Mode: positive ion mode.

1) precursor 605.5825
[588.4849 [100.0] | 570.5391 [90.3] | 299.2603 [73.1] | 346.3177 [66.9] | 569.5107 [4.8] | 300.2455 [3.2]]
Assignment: Reads as inorganic or metal-containing ion. A better scan would help confirm this. (p = 0.78). It comes off at 22.6 min.

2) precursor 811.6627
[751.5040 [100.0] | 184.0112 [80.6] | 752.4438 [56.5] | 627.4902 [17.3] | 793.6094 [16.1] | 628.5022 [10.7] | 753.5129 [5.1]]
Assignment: Best ion formula, uncertain: C47H92N2O6P+. A better scan would help confirm this. Some main peaks are unassigned, so the spectrum may be mixed. It comes off at 22.1 min.

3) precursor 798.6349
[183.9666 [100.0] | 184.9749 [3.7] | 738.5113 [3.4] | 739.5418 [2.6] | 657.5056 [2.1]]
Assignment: Best ion formula, uncertain: C46H89NO7P+. A better scan would help confirm this. Some main peaks are unassigned, so the spectrum may be mixed. It comes off at 21.9 min.

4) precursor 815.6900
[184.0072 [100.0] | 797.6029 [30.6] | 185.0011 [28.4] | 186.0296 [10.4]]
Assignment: A weak lead: SM 42:2;O2, C47H93N2O6P, [M+H]+. The selected precursor is its M+2 isotope peak. (p = 0.61). It comes off at 23.3 min.

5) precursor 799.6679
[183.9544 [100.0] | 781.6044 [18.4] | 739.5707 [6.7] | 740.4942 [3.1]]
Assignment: Composition C46H92N2O6P+; not identified further. A better scan would help confirm this. It comes off at 23.1 min.

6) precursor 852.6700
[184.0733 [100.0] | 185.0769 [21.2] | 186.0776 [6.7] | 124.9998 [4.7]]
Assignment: A weak lead: PC O-42:5, C50H92NO7P, [M+H]+. The selected precursor is its M+2 isotope peak. (p = 0.65). It comes off at 22.9 min.

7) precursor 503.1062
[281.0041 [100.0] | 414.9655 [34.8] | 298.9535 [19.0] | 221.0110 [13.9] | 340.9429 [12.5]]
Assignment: Reads as siloxane background ion. A better scan would help confirm this. (p = 0.93). It comes off at 22.7 min.

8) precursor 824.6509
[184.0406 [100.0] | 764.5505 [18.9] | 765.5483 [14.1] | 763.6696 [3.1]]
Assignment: Best ion formula, uncertain: C48H91NO7P+. It comes off at 22.9 min.

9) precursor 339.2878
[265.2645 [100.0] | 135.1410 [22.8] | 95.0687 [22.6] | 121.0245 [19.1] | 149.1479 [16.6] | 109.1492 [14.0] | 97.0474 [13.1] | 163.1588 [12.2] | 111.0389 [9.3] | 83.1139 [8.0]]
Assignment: Best ion formula, uncertain: C21H39O3+. A better scan would help confirm this. Some main peaks are unassigned, so the spectrum may be mixed. It comes off at 23.3 min.

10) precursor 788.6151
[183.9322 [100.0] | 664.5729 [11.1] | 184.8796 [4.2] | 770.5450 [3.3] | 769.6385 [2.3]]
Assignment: Best ion formula, uncertain: C44H87NO8P+. Some main peaks are unassigned, so the spectrum may be mixed. It comes off at 22.8 min.

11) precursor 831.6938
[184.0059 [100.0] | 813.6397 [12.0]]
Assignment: Best ion formula, uncertain: C47H96N2O7P+. A better scan would help confirm this. It comes off at 22.6 min.

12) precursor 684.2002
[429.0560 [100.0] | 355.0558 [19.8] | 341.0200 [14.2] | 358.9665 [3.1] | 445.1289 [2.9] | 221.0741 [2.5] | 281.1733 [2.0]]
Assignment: Reads as siloxane background ion. A better scan would help confirm this. (p = 0.93). It comes off at 22.1 min.

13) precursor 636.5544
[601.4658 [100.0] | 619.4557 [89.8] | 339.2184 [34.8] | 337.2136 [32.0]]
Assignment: Best ion formula, uncertain: C39H74NO5+. A better scan would help confirm this. Some main peaks are unassigned, so the spectrum may be mixed. It comes off at 22.5 min.

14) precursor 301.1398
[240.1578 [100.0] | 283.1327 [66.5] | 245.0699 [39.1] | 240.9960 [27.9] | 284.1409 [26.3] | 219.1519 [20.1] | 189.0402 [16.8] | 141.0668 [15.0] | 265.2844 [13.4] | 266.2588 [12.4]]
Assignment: Composition C16H22NaO4+; not identified further. Another ion of the same compound would help confirm this. It comes off at 22.9 min.

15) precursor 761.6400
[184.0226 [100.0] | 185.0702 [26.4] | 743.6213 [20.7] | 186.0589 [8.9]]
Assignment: Best ion formula, uncertain: C43H88N2O6P+. The selected precursor is its M+2 isotope peak. It comes off at 22.1 min.

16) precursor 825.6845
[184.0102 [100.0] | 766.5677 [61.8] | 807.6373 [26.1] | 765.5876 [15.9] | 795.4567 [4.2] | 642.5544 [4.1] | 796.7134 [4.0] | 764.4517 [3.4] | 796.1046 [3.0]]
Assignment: Best ion formula, uncertain: C48H94N2O6P+. A better scan would help confirm this. It comes off at 22.8 min.

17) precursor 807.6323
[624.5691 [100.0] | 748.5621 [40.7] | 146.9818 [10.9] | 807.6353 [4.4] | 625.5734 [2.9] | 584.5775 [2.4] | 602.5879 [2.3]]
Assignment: A weak lead: SM 40:2;O2, C45H89N2O6P, [M+Na]+. (p = 0.51). It comes off at 22.2 min.
Annotated peaks: 807.6353 = C45H89N2NaO6P+ precursor; 748.5621 = C42H80NNaO6P+; 146.9818 = C2H5NaO4P+

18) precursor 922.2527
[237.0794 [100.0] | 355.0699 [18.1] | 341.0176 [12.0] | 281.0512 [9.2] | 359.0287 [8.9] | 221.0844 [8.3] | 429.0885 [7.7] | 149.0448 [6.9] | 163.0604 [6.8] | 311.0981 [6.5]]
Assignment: Reads as siloxane background ion. (p = 0.95). It comes off at 23.0 min.

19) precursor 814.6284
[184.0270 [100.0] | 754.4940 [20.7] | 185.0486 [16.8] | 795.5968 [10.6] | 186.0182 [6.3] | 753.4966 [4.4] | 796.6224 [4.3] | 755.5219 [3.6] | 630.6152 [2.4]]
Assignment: Best ion formula, uncertain: C46H89NO8P+. A better scan would help confirm this. It comes off at 22.1 min.

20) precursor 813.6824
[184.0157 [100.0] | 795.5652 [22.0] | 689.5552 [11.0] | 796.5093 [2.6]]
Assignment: Best ion formula, uncertain: C47H94N2O6P+. A better scan would help confirm this. (p = 0.69). It comes off at 23.0 min.
Annotated peaks: 689.5552 = C38H78N2O6P+; 184.0157 = C7H7NO3P+

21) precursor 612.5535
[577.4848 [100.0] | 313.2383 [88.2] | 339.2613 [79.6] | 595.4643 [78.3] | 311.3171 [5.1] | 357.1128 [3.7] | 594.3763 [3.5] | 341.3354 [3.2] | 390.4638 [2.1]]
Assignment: Best ion formula, uncertain: C37H74NO5+. Some main peaks are unassigned, so the spectrum may be mixed. It comes off at 23.3 min.

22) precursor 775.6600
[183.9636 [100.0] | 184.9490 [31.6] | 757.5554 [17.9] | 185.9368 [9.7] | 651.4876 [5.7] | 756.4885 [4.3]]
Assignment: Best ion formula, uncertain: C44H90N2O6P+. The selected precursor is its M+2 isotope peak. It comes off at 22.7 min.

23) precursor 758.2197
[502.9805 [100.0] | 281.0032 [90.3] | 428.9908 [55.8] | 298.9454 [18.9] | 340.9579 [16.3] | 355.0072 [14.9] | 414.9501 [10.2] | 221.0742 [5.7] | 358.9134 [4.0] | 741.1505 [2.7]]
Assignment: Reads as siloxane background ion. A better scan would help confirm this. (p = 0.93). It comes off at 22.7 min.

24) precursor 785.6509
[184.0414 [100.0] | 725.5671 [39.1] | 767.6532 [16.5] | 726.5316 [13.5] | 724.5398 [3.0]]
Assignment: Composition C45H90N2O6P+; not identified further. A better scan would help confirm this. It comes off at 22.5 min.

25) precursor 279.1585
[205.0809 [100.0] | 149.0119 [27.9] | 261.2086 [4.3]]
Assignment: Best ion formula, uncertain: C16H23O4+. Some main peaks are unassigned, so the spectrum may be mixed. It comes off at 23.1 min.

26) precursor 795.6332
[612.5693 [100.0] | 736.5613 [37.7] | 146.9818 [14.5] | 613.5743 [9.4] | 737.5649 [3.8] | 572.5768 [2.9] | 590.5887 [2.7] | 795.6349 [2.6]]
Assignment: Likely formula C44H89N2O6P ([M+Na]+, ion C44H89N2NaO6P+). (p = 0.78). It comes off at 22.7 min.
Annotated peaks: 795.6349 = C44H89N2NaO6P+ precursor; 736.5613 = C41H80NNaO6P+; 146.9818 = C2H5NaO4P+

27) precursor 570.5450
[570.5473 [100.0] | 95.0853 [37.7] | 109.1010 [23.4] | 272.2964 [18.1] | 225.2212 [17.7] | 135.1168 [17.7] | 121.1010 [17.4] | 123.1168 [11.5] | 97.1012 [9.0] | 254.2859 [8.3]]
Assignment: By mass alone: 135.1168 C10H15+, 123.1168 C9H15+, 121.1010 C9H13+, 109.1010 C8H13+, 97.1012 C7H13+, 95.0853 C7H11+. Formula: undetermined. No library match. It comes off at 22.7 min.

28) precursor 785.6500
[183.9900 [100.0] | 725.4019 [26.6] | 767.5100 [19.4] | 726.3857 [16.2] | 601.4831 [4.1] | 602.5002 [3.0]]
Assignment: Best ion formula, uncertain: C45H90N2O6P+. Some main peaks are unassigned, so the spectrum may be mixed. It comes off at 22.0 min.

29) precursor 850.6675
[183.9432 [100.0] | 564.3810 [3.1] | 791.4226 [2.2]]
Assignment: Best ion formula, uncertain: C50H93NO7P+. A better scan would help confirm this. Some main peaks are unassigned, so the spectrum may be mixed. It comes off at 22.9 min.

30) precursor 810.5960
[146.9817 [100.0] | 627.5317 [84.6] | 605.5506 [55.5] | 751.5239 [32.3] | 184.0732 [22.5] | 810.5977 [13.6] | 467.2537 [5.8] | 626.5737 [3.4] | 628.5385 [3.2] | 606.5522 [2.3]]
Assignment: Composition C44H86NNaO8P+; not identified further. A better scan would help confirm this. (p = 0.93). It comes off at 22.0 min.
Annotated peaks: 810.5977 = C44H86NNaO8P+ precursor; 751.5239 = C41H77NaO8P+; 605.5506 = C39H73O4+; 467.2537 = C23H41NaO6P+; 146.9817 = C2H5NaO4P+

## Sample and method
Source: Homo sapiens
Acquired on: LTQ Velos ETD
Method: LC-MS/MS lipidomics, positive mode
Material: blood plasma
Clinical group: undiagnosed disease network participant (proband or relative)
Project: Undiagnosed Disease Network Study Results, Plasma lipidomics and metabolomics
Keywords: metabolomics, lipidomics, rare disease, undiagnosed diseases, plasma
